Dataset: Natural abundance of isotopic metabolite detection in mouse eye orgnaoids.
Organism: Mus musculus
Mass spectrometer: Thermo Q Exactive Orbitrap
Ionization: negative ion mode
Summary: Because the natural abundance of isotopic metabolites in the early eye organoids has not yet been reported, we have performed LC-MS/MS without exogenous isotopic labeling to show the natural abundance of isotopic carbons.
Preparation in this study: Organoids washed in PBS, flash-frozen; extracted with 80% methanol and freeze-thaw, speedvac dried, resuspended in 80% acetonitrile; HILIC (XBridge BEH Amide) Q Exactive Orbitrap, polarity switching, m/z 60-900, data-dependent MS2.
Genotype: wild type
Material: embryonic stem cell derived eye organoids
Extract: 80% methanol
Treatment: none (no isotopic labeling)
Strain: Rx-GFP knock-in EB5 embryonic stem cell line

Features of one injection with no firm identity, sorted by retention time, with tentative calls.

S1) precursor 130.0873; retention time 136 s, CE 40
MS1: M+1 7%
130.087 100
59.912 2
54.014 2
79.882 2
The ion is C6H12NO2-.

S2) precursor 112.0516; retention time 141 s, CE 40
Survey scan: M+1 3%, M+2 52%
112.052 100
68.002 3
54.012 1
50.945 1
Likely formula C4H7N3O ([M-H]-, ion C4H6N3O-).
Peak formulas, by exact mass: 68.002 C2N2O-•; 112.052 C4H6N3O- precursor

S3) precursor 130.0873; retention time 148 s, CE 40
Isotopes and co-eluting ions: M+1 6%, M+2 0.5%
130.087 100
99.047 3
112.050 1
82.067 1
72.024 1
The ion is C6H12NO2-.

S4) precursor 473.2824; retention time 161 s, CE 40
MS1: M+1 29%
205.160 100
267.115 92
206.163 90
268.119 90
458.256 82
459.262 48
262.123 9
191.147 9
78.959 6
The ion is C28H42O4P-. This scan alone may not settle the call.

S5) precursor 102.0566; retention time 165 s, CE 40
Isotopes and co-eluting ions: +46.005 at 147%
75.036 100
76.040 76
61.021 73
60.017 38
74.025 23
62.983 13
Losses from the precursor: C2H4 to 74.025. Small ions: 74.025 C2H4NO2-. Formula: undetermined. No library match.

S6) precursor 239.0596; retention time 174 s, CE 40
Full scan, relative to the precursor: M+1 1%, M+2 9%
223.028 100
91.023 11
Candidate ion formulas, none certain: C8H15O6S-, score 0.89. Top candidate: [M-H]- of C8H16O6S. Under C8H15O6S-: assigned ions: 223.028 C7H11O6S-, 91.023 C3H7OS-. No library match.

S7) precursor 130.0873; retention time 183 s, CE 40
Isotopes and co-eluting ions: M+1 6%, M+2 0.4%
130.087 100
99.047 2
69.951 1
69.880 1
The ion is C6H12NO2-.

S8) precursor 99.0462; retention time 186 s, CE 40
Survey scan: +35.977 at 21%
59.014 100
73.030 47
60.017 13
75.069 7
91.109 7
Best ion formula, uncertain: C5H7O2-.
Peak formulas, by exact mass: 59.014 C2H3O2-; 73.030 C3H5O2-
